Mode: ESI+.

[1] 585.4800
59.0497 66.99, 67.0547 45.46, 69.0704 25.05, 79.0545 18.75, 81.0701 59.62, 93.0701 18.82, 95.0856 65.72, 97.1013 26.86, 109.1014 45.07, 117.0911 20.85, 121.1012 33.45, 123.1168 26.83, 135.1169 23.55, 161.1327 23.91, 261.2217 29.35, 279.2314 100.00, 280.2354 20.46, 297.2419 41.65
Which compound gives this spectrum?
By mass alone: 161.1327 C12H17+, 135.1169 C10H15+, 123.1168 C9H15+, 121.1012 C9H13+, 109.1014 C8H13+, 97.1013 C7H13+, 95.0856 C7H11+, 93.0701 C7H9+, 81.0701 C6H9+, 79.0545 C6H7+, 69.0704 C5H9+, 67.0547 C5H7+, 59.0497 C3H7O+. Formula candidates: C33H65N2O6+ 0.12. Observed at 5.4 min.

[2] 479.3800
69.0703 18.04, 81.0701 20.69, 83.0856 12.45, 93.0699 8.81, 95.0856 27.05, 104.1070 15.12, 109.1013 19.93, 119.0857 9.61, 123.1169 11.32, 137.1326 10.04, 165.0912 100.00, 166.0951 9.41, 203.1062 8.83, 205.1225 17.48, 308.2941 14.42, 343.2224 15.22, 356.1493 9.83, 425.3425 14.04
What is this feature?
By mass alone: 137.1326 C10H17+, 123.1169 C9H15+, 119.0857 C9H11+, 109.1013 C8H13+, 104.1070 C5H14NO+, 95.0856 C7H11+, 93.0699 C7H9+, 83.0856 C6H11+, 81.0701 C6H9+, 69.0703 C5H9+. Possible markers: 104.1070 (choline). Observed at 5.3 min.

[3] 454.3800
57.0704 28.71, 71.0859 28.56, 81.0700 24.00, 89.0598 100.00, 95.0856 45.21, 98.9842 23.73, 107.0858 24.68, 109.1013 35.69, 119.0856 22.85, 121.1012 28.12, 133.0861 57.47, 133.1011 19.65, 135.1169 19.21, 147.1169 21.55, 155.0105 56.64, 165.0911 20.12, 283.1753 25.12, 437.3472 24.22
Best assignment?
By mass alone: 147.1169 C11H15+, 135.1169 C10H15+, 133.1011 C10H13+, 121.1012 C9H13+, 119.0856 C9H11+, 109.1013 C8H13+, 107.0858 C8H11+, 95.0856 C7H11+, 89.0598 C4H9O2+, 81.0700 C6H9+, 71.0859 C5H11+, 57.0704 C4H9+. Possible markers: 89.0598 (polyethylene glycol unit). Observed at 5.4 min.

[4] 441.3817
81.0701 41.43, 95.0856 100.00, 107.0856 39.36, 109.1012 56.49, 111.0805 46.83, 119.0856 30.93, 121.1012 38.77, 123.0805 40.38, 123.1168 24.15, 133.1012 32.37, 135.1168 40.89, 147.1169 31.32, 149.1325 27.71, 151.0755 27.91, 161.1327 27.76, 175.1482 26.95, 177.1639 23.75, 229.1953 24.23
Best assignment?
By mass alone: 161.1327 C12H17+, 149.1325 C11H17+, 147.1169 C11H15+, 135.1168 C10H15+, 133.1012 C10H13+, 123.1168 C9H15+, 121.1012 C9H13+, 119.0856 C9H11+, 109.1012 C8H13+, 107.0856 C8H11+, 95.0856 C7H11+, 81.0701 C6H9+. Formula candidates: C29H49N2O+ 0.45; C24H49N4O3+ 0.08. Observed at 5.4 min.

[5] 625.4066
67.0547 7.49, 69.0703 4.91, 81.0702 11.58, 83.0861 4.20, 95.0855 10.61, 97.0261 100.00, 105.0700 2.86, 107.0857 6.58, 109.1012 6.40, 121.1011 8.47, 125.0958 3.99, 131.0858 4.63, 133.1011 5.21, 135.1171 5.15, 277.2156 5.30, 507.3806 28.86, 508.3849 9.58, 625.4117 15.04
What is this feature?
Likely formula C36H58O7 ([M+Na]+, ion C36H58NaO7+). (p = 0.77). Observed at 5.3 min.
Peak formulas, by exact mass: m/z 625.4117 C36H58NaO7+ precursor | m/z 135.1171 C10H15+ | m/z 133.1011 C10H13+ | m/z 131.0858 C10H11+ | m/z 121.1011 C9H13+ | m/z 109.1012 C8H13+ | m/z 107.0857 C8H11+ | m/z 97.0261 C3H6NaO2+ | m/z 95.0855 C7H11+ | m/z 83.0861 C6H11+ | m/z 81.0702 C6H9+ | m/z 69.0703 C5H9+ | m/z 67.0547 C5H7+

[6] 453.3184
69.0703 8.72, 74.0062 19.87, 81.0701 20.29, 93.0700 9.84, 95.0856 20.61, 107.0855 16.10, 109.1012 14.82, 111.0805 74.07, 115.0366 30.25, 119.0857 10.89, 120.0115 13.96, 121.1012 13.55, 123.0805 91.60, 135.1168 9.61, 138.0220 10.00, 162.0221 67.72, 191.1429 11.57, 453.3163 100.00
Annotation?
Tentative composition C24H46NaO6+. This scan alone may not settle the call. (p = 0.76). Observed at 5.3 min.
Peak formulas, by exact mass: m/z 453.3163 C24H46NaO6+ precursor | m/z 191.1429 C13H19O+ | m/z 135.1168 C10H15+ | m/z 123.0805 C8H11O+ | m/z 121.1012 C9H13+ | m/z 119.0857 C9H11+ | m/z 115.0366 C3H8NaO3+ | m/z 111.0805 C7H11O+ | m/z 109.1012 C8H13+ | m/z 107.0855 C8H11+ | m/z 95.0856 C7H11+ | m/z 93.0700 C7H9+ | m/z 81.0701 C6H9+ | m/z 69.0703 C5H9+

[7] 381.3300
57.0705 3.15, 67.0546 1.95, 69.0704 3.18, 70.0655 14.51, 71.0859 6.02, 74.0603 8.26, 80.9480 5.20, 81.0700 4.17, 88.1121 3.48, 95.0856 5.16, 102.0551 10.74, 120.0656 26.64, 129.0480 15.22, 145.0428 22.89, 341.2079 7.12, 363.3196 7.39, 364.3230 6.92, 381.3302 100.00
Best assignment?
Precursor loses H2O to 363.3196. By mass alone: 120.0656 C4H10NO3+, 102.0551 C4H8NO2+, 95.0856 C7H11+, 88.1121 C5H14N+, 81.0700 C6H9+, 74.0603 C3H8NO+, 71.0859 C5H11+, 70.0655 C4H8N+, 69.0704 C5H9+, 67.0546 C5H7+, 57.0705 C4H9+. Possible markers: 70.0655 (proline immonium). Observed at 5.4 min.

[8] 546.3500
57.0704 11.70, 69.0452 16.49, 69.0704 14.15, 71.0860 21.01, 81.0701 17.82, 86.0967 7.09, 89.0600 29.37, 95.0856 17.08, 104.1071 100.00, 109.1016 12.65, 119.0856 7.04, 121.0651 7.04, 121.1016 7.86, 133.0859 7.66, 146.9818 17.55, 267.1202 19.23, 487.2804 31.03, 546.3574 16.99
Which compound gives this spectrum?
Tentatively the lipid LPC 18:0 (C26H54NO7P, [M+Na]+). (p = 0.56). Observed at 5.4 min.
Peak formulas, by exact mass: m/z 546.3574 C26H54NNaO7P+ precursor | m/z 487.2804 C23H45NaO7P+ (loss of C3H9N) | m/z 146.9818 C2H5NaO4P+ | m/z 121.1016 C9H13+ | m/z 121.0651 C8H9O+ | m/z 119.0856 C9H11+ | m/z 109.1016 C8H13+ | m/z 104.1071 C5H14NO+ | m/z 95.0856 C7H11+ | m/z 86.0967 C5H12N+ | m/z 81.0701 C6H9+ | m/z 71.0860 C5H11+ | m/z 69.0704 C5H9+ | m/z 57.0704 C4H9+

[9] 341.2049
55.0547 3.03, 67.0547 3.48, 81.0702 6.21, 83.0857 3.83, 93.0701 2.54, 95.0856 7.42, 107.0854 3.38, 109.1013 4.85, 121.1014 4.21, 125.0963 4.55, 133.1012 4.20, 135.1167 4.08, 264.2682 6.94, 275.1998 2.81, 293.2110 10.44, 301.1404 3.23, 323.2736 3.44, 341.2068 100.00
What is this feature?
By mass alone: 135.1167 C10H15+, 133.1012 C10H13+, 121.1014 C9H13+, 109.1013 C8H13+, 107.0854 C8H11+, 95.0856 C7H11+, 93.0701 C7H9+, 83.0857 C6H11+, 81.0702 C6H9+, 67.0547 C5H7+, 55.0547 C4H7+. Observed at 5.4 min.

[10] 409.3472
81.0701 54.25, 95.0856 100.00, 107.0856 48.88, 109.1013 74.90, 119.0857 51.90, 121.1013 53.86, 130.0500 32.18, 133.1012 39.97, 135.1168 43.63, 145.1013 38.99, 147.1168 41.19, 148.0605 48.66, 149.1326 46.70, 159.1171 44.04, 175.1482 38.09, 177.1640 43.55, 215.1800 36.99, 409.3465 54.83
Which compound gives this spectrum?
Ion formula C29H45O+; adduct and structure open. This scan alone may not settle the call. (p = 0.97). Observed at 5.3 min.
Peak formulas, by exact mass: m/z 409.3465 C29H45O+ precursor | m/z 215.1800 C16H23+ (loss of C13H22O) | m/z 177.1640 C13H21+ | m/z 175.1482 C13H19+ | m/z 159.1171 C12H15+ | m/z 149.1326 C11H17+ | m/z 147.1168 C11H15+ | m/z 145.1013 C11H13+ | m/z 135.1168 C10H15+ | m/z 133.1012 C10H13+ | m/z 121.1013 C9H13+ | m/z 119.0857 C9H11+ | m/z 109.1013 C8H13+ | m/z 107.0856 C8H11+ | m/z 95.0856 C7H11+ | m/z 81.0701 C6H9+

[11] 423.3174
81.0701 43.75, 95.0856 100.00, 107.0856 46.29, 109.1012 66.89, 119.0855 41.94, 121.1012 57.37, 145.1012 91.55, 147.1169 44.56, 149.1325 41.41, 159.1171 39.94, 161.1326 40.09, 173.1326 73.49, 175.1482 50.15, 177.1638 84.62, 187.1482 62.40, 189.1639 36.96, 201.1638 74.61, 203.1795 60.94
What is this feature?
By mass alone: 173.1326 C13H17+, 161.1326 C12H17+, 159.1171 C12H15+, 149.1325 C11H17+, 147.1169 C11H15+, 145.1012 C11H13+, 121.1012 C9H13+, 119.0855 C9H11+, 109.1012 C8H13+, 107.0856 C8H11+, 95.0856 C7H11+, 81.0701 C6H9+. Observed at 5.3 min.

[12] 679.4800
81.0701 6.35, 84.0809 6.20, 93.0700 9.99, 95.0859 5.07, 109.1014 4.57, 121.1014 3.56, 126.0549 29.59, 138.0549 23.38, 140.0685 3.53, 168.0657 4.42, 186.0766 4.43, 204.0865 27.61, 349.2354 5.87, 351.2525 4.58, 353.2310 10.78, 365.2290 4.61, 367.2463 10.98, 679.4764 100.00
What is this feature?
By mass alone: 121.1014 C9H13+, 109.1014 C8H13+, 95.0859 C7H11+, 93.0700 C7H9+, 84.0809 C5H10N+, 81.0701 C6H9+. Possible markers: 84.0809 (lysine or pipecolate immonium). Observed at 5.2 min.

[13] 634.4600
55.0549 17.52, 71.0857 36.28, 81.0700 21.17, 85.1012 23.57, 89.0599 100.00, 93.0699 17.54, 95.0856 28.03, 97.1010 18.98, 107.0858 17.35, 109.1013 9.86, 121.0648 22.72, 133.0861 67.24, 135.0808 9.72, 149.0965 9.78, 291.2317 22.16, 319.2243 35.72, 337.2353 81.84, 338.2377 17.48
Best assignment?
By mass alone: 149.0965 C10H13O+, 135.0808 C9H11O+, 109.1013 C8H13+, 107.0858 C8H11+, 97.1010 C7H13+, 95.0856 C7H11+, 93.0699 C7H9+, 89.0599 C4H9O2+, 85.1012 C6H13+, 81.0700 C6H9+, 71.0857 C5H11+, 55.0549 C4H7+. Possible markers: 89.0599 (polyethylene glycol unit). Observed at 5.4 min.

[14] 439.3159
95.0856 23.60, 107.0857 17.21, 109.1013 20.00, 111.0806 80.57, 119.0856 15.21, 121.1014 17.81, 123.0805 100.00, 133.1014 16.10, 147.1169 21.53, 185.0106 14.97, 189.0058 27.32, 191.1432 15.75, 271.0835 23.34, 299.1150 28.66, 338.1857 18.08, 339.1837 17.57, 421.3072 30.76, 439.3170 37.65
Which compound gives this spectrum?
Precursor loses H2O to 421.3072. Formula candidates: C24H43N2O5+ 0.83. Top candidate: [M+H]+ of C24H42N2O5. Assuming C24H43N2O5+: main product ions: 421.3072 C24H41N2O4+, 191.1432 C13H19O+, 147.1169 C11H15+, 133.1014 C10H13+, 123.0805 C8H11O+, 121.1014 C9H13+, 119.0856 C9H11+, 111.0806 C7H11O+, 109.1013 C8H13+, 107.0857 C8H11+, 95.0856 C7H11+. Observed at 5.4 min.

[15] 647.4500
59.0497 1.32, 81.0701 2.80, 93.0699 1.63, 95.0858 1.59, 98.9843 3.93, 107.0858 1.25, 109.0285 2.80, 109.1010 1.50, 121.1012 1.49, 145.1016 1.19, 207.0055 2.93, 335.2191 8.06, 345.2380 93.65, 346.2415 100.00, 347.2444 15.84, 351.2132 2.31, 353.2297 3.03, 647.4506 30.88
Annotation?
Tentative composition C36H64NaO8+. This scan alone may not settle the call. Observed at 5.4 min.

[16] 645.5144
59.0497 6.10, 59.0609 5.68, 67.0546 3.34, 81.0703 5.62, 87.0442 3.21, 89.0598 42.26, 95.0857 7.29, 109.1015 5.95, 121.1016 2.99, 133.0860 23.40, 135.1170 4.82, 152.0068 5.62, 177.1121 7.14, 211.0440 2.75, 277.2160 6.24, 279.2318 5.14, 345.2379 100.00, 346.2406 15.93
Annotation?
By mass alone: 109.1015 C8H13+, 95.0857 C7H11+, 89.0598 C4H9O2+, 81.0703 C6H9+, 59.0609 C2H7N2+, 59.0497 C3H7O+. Possible markers: 89.0598 (polyethylene glycol unit). Observed at 5.4 min.

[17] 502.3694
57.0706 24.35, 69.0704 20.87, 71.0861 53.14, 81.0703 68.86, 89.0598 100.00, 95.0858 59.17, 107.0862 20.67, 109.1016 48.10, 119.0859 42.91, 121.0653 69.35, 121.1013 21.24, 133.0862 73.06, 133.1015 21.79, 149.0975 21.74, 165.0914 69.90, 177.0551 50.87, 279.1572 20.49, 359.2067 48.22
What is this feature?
By mass alone: 133.1015 C10H13+, 121.1013 C9H13+, 121.0653 C8H9O+, 119.0859 C9H11+, 109.1016 C8H13+, 107.0862 C8H11+, 95.0858 C7H11+, 89.0598 C4H9O2+, 81.0703 C6H9+, 71.0861 C5H11+, 69.0704 C5H9+, 57.0706 C4H9+. Possible markers: 89.0598 (polyethylene glycol unit). Observed at 5.4 min.

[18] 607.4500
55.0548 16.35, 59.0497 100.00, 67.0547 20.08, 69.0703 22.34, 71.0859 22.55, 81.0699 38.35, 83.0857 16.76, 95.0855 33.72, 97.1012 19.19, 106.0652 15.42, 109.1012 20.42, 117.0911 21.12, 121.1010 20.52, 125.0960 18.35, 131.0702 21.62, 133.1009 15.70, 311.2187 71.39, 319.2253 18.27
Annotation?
By mass alone: 133.1009 C10H13+, 121.1010 C9H13+, 109.1012 C8H13+, 106.0652 C7H8N+, 97.1012 C7H13+, 95.0855 C7H11+, 83.0857 C6H11+, 81.0699 C6H9+, 71.0859 C5H11+, 69.0703 C5H9+, 67.0547 C5H7+, 59.0497 C3H7O+, 55.0548 C4H7+. Observed at 5.3 min.

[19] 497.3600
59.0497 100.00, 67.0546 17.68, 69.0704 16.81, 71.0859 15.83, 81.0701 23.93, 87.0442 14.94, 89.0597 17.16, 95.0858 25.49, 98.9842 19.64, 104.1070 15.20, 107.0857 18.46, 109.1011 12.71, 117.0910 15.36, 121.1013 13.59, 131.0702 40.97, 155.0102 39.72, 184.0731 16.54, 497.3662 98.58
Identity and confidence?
Tentative composition C32H49O4+. This spectrum alone may not be enough to confirm it. (p = 0.57). Observed at 5.4 min.
Peak formulas, by exact mass: m/z 497.3662 C32H49O4+ precursor | m/z 184.0731 C9H12O4+• | m/z 131.0702 C6H11O3+ | m/z 121.1013 C9H13+ | m/z 117.0910 C6H13O2+ | m/z 109.1011 C8H13+ | m/z 107.0857 C8H11+ | m/z 95.0858 C7H11+ | m/z 87.0442 C4H7O2+ | m/z 81.0701 C6H9+ | m/z 71.0859 C5H11+ | m/z 69.0704 C5H9+ | m/z 67.0546 C5H7+ | m/z 59.0497 C3H7O+

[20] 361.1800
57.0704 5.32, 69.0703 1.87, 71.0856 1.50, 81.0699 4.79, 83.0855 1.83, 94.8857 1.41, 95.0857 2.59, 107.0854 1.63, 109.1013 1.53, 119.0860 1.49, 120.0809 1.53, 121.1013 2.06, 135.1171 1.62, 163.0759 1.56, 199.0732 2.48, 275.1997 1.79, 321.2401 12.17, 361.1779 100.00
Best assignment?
By mass alone: 135.1171 C10H15+, 121.1013 C9H13+, 120.0809 C8H10N+, 119.0860 C9H11+, 109.1013 C8H13+, 107.0854 C8H11+, 95.0857 C7H11+, 83.0855 C6H11+, 81.0699 C6H9+, 71.0856 C5H11+, 69.0703 C5H9+, 57.0704 C4H9+. Observed at 5.4 min.

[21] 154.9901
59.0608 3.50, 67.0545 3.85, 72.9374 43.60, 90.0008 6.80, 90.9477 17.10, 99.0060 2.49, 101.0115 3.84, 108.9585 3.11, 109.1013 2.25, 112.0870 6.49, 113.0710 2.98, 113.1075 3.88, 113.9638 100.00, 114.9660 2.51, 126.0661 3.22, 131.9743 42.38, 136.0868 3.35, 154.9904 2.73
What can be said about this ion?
Reads as inorganic or metal-containing ion. (p = 0.80). Observed at 5.3 min.

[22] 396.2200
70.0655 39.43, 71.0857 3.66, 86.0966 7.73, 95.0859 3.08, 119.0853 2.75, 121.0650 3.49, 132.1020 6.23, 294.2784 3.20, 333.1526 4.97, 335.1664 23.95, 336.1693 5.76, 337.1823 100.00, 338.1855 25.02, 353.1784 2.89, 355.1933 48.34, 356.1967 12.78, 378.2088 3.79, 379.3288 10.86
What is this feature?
Formula candidates: C21H34NO4S+ 0.70. Top candidate: [M+H]+ of C21H33NO4S. Assuming C21H34NO4S+: fragment formulas: 355.1933 C19H31O4S+, 337.1823 C19H29O3S+, 335.1664 C19H27O3S+, 333.1526 C19H25O3S+, 132.1020 C6H14NO2+, 86.0966 C5H12N+, 70.0655 C4H8N+. Observed at 5.4 min.

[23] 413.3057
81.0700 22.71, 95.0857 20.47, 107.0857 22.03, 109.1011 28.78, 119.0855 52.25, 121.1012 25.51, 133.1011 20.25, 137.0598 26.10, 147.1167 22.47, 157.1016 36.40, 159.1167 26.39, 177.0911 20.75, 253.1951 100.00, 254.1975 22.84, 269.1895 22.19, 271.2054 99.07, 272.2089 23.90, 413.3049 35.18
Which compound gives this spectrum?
By mass alone: 159.1167 C12H15+, 157.1016 C12H13+, 147.1167 C11H15+, 133.1011 C10H13+, 121.1012 C9H13+, 119.0855 C9H11+, 109.1011 C8H13+, 107.0857 C8H11+, 95.0857 C7H11+, 81.0700 C6H9+. Observed at 5.3 min.

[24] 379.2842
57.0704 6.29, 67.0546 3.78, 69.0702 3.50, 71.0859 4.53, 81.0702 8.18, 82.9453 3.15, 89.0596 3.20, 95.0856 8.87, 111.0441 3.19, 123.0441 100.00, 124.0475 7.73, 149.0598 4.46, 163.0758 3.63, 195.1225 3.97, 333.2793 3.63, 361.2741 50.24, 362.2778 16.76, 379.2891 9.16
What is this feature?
Ion formula C23H39O4+; adduct and structure open. This scan alone may not settle the call. (p = 0.97). Observed at 5.4 min.
Peak formulas, by exact mass: m/z 361.2741 C23H37O3+ (loss of H2O) | m/z 149.0598 C9H9O2+ | m/z 123.0441 C7H7O2+ | m/z 95.0856 C7H11+ | m/z 81.0702 C6H9+ | m/z 71.0859 C5H11+ | m/z 57.0704 C4H9+

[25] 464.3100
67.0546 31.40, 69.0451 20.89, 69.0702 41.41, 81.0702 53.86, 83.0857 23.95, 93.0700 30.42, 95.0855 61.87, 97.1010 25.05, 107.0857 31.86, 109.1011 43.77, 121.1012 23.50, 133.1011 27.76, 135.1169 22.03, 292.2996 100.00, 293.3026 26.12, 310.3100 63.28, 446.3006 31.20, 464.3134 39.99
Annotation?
Tentatively the lipid LPE O-18:2 (C23H46NO6P, [M+H]+). This scan alone may not settle the call. (p = 0.65). Observed at 5.3 min.
Peak formulas, by exact mass: m/z 464.3134 C23H47NO6P+ precursor | m/z 446.3006 C23H45NO5P+ (loss of H2O) | m/z 310.3100 C20H40NO+ (loss of C3H7O5P) | m/z 292.2996 C20H38N+ (loss of C3H9O6P) | m/z 135.1169 C10H15+ | m/z 133.1011 C10H13+ | m/z 121.1012 C9H13+ | m/z 109.1011 C8H13+ | m/z 107.0857 C8H11+ | m/z 97.1010 C7H13+ | m/z 95.0855 C7H11+ | m/z 93.0700 C7H9+ | m/z 83.0857 C6H11+ | m/z 81.0702 C6H9+ | m/z 69.0702 C5H9+ | m/z 67.0546 C5H7+

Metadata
Sample origin: Mus musculus
MS platform: Q Exactive
Preparation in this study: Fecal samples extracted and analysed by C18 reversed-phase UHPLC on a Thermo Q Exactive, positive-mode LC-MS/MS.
Time: day 4 of sleep disruption
Latitude and longitude as deposited: 42.06 N, 87.67 W
Medium: regular chow diet
Method: C18 RP UHPLC, Q Exactive, positive mode
Material: feces
Strain: C57BL/6N
Treatment: control (no sleep disruption)
Title: ONR MouseStudy
Tags: Sleep Disruption
